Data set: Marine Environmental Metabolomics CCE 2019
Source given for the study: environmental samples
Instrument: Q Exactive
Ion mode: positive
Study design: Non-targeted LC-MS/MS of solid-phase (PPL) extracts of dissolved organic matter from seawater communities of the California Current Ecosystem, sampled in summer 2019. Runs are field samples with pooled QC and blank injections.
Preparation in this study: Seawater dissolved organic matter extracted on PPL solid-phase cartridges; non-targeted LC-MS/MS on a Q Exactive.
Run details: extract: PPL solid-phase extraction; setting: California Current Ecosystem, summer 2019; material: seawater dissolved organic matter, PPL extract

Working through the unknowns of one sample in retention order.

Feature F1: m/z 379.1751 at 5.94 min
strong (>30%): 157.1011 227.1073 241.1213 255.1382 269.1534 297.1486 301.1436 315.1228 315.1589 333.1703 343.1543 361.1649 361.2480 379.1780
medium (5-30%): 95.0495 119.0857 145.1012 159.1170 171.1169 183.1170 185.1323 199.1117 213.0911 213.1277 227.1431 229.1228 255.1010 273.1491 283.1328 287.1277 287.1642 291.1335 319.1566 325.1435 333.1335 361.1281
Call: Peaks explained: 361.1649 C20H25O6+, 343.1543 C20H23O5+, 315.1589 C19H23O4+. C20H27O7+; most likely C20H26O7 as [M+H]+. No structure assigned. Confidence 0.96.

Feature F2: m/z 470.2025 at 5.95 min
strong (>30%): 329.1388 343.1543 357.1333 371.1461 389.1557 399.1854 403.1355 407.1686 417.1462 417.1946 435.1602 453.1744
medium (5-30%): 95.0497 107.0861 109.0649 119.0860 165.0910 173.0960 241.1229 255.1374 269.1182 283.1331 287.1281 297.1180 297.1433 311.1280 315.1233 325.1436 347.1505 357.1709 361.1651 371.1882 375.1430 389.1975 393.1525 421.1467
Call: Composition C22H32NO10+; not identified further. A better scan would help confirm this.

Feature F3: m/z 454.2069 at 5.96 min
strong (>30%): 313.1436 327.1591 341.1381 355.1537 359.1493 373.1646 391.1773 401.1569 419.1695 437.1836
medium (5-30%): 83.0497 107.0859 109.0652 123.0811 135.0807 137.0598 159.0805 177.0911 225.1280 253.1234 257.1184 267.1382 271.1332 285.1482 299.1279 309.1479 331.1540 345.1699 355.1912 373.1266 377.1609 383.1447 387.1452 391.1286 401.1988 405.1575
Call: Fragment formulas: 391.1773 C21H27O7+, 373.1646 C21H25O6+. C22H32NO9+; most likely C22H28O9 as [M+NH4]+. No structure assigned. Class: Prenol lipids. Confidence 0.94.

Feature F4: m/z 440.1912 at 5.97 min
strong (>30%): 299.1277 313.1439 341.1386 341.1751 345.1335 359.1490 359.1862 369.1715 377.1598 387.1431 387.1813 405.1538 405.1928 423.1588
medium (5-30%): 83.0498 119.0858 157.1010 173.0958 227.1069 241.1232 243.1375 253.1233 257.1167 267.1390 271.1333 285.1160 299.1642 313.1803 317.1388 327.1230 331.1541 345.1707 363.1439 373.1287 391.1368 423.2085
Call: Main product ions: 377.1598 C20H25O7+, 359.1490 C20H23O6+, 345.1335 C19H21O6+, 341.1386 C20H21O5+, 313.1439 C19H21O4+, 299.1277 C18H19O4+. C21H30NO9+; most likely C21H26O9 as [M+NH4]+. No structure assigned. Confidence 0.97.

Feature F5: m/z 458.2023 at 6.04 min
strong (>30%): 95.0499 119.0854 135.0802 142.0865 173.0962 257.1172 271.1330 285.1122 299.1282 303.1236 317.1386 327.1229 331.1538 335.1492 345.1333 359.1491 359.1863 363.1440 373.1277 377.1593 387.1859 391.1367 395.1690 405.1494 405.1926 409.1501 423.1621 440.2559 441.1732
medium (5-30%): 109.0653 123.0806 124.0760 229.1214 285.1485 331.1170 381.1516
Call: Fragment formulas: 377.1593 C20H25O7+, 363.1440 C19H23O7+, 345.1333 C19H21O6+. Composition C21H32NO10+; not identified further. Confidence 1.00.

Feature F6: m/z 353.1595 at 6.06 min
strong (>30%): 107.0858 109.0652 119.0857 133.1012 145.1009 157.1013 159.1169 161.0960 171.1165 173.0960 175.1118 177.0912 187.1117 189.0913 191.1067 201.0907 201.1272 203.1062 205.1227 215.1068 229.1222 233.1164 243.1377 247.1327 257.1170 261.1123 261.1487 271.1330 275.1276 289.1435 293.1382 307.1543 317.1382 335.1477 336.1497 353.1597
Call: Fragment formulas: 317.1382 C18H21O5+, 289.1435 C17H21O4+, 275.1276 C16H19O4+, 229.1222 C15H17O2+. C18H25O7+; most likely C18H24O7 as [M+H]+. No structure assigned. Confidence 0.87.

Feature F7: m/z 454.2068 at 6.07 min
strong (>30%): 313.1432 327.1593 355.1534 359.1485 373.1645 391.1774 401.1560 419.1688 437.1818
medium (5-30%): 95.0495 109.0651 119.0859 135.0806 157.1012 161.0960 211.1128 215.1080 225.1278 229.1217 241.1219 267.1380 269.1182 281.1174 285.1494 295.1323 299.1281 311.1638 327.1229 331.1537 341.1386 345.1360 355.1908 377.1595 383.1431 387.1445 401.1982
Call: Fragments: 437.1818 C22H29O9+, 373.1645 C21H25O6+. C22H32NO9+; most likely C22H28O9 as [M+NH4]+. No structure assigned. Class: Prenol lipids. Confidence 0.93.

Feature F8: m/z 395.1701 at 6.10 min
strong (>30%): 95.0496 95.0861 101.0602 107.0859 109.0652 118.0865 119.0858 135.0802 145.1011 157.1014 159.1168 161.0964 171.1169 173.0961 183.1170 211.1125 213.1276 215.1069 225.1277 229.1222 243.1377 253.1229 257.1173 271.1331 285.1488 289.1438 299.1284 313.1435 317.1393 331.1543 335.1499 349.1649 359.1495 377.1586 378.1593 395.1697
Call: Assigned ions: 359.1495 C20H23O6+, 331.1543 C19H23O5+, 271.1331 C17H19O3+. C20H27O8+; most likely C20H26O8 as [M+H]+. No structure assigned. Confidence 0.86.

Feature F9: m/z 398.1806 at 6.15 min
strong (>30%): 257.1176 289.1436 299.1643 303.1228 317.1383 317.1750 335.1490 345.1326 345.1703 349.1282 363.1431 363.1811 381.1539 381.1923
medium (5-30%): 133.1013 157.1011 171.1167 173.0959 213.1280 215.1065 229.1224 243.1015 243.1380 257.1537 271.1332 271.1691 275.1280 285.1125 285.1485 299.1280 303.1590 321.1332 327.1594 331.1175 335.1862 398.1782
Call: Assigned ions: 335.1490 C18H23O6+, 317.1383 C18H21O5+, 303.1228 C17H19O5+. C19H28NO8+; most likely C19H24O8 as [M+NH4]+. No structure assigned. Confidence 0.98.

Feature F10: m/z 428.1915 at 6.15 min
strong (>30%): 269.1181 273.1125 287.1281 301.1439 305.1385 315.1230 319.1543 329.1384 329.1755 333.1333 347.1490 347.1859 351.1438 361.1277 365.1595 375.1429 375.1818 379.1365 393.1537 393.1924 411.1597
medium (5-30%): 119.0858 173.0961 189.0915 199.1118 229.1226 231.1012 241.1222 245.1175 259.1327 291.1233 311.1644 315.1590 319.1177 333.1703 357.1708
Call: Peaks explained: 365.1595 C19H25O7+, 347.1490 C19H23O6+, 333.1333 C18H21O6+. C20H30NO9+; most likely C20H26O9 as [M+NH4]+. No structure assigned. Confidence 0.97.

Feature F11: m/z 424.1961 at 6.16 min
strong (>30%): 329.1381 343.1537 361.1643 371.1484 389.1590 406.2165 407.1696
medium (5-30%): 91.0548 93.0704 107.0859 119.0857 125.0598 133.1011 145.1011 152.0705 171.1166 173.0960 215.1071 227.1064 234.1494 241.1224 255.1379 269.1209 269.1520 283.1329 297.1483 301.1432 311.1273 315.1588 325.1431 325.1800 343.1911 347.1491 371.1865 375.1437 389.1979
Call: Main product ions: 361.1643 C20H25O6+, 152.0705 C8H10NO2+. Composition C21H30NO8+; not identified further.

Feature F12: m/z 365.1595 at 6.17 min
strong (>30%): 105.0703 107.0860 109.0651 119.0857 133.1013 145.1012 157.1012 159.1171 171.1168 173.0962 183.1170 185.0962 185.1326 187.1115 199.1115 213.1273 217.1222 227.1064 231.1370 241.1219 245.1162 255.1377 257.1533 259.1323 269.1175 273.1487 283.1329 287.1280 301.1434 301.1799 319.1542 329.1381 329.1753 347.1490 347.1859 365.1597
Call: C19H25O7+; most likely C19H24O7 as [M+H]+. No structure assigned. Confidence 0.89.

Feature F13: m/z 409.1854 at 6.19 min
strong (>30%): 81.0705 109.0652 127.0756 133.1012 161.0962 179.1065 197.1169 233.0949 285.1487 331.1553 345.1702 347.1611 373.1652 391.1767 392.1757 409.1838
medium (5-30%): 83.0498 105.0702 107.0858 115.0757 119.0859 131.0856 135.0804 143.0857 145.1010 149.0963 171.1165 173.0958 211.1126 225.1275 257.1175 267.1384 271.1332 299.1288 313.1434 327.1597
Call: Fragments: 391.1767 C21H27O7+, 373.1652 C21H25O6+, 345.1702 C20H25O5+, 197.1169 C11H17O3+, 179.1065 C11H15O2+, 81.0705 C6H9+. C21H29O8+; most likely C21H28O8 as [M+H]+. No structure assigned. Confidence 0.83.

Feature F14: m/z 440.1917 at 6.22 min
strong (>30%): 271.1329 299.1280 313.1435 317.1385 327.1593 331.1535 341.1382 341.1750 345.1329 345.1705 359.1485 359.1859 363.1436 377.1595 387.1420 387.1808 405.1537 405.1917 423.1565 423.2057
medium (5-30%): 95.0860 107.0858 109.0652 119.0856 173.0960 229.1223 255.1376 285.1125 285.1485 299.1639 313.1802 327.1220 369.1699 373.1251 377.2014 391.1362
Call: Main product ions: 377.1595 C20H25O7+, 327.1593 C20H23O4+, 299.1280 C18H19O4+. C21H30NO9+; most likely C21H26O9 as [M+NH4]+. No structure assigned.

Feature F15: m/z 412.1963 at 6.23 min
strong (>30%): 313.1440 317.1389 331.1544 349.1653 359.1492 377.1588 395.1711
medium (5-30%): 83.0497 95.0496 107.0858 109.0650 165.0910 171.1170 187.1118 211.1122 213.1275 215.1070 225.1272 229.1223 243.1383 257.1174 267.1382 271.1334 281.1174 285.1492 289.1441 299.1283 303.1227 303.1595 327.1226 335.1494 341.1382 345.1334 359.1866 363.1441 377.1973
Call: Peaks explained: 395.1711 C20H27O8+, 359.1492 C20H23O6+, 349.1653 C19H25O6+, 331.1544 C19H23O5+, 317.1389 C18H21O5+, 313.1440 C19H21O4+. C20H30NO8+; most likely C20H26O8 as [M+NH4]+. No structure assigned. Confidence 0.97.

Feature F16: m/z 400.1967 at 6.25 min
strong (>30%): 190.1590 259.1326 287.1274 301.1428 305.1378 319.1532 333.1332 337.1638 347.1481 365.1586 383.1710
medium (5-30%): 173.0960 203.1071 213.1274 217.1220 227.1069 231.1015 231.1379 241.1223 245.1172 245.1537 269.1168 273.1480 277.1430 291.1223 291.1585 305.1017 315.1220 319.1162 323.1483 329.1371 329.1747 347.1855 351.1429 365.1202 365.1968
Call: Fragments: 383.1710 C19H27O8+, 190.1590 C13H20N+. Composition C19H30NO8+; not identified further.
